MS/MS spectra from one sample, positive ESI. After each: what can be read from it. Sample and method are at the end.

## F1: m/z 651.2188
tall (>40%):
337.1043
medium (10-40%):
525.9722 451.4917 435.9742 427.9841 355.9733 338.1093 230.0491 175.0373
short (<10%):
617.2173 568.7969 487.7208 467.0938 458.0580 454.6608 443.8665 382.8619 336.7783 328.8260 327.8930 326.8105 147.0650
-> [2M+Na]+ of C18H18O5; best candidate, uncertain: Diethylene glycol dibenzoate, O=C(OCCOCCOC(=O)c1ccccc1)c1ccccc1. Another ion of the same compound would help confirm this. It comes off at 244 s.
Annotated peaks: 147.0650 C6H11O4+; 175.0373 C8H8NaO3+

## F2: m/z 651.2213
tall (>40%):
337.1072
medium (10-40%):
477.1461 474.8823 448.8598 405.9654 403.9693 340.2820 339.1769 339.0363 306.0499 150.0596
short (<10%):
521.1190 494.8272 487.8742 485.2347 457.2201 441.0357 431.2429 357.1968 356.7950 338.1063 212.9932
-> Best ion formula, uncertain: C36H36NaO10+. Another ion of the same compound would help confirm this. It comes off at 303 s.
Annotated peaks: 339.0363 C14H11O10+; 477.1461 C34H21O3+; 485.2347 C31H33O5+; 521.1190 C29H22NaO8+

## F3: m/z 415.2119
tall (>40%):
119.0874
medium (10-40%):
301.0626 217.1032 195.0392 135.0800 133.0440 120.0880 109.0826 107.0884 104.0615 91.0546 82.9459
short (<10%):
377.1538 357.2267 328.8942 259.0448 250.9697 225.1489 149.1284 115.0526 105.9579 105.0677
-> The ion is C24H31O6+. This scan alone may not settle the call. Some main peaks are unassigned, so the spectrum may be mixed. It comes off at 336 s.

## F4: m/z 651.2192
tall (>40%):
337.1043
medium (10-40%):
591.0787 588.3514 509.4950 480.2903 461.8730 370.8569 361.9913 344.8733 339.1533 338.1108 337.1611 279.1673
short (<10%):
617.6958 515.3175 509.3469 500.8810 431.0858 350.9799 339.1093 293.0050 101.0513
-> Best ion formula, uncertain: C36H36NaO10+. It comes off at 349 s.
Annotated peaks: 431.0858 C26H16NaO5+

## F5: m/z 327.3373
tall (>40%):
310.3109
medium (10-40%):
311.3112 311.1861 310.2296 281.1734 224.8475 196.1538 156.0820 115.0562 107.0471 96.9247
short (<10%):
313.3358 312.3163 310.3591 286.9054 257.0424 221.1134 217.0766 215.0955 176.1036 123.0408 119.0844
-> Likely formula C20H42N2O ([M+H]+, ion C20H43N2O+). Some main peaks are unassigned, so the spectrum may be mixed. It comes off at 378 s.

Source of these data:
Species: Porites
Instrument: maXis
Study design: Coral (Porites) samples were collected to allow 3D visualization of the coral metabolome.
Material: coral tissue
Project: 3D Coral Metabolomics
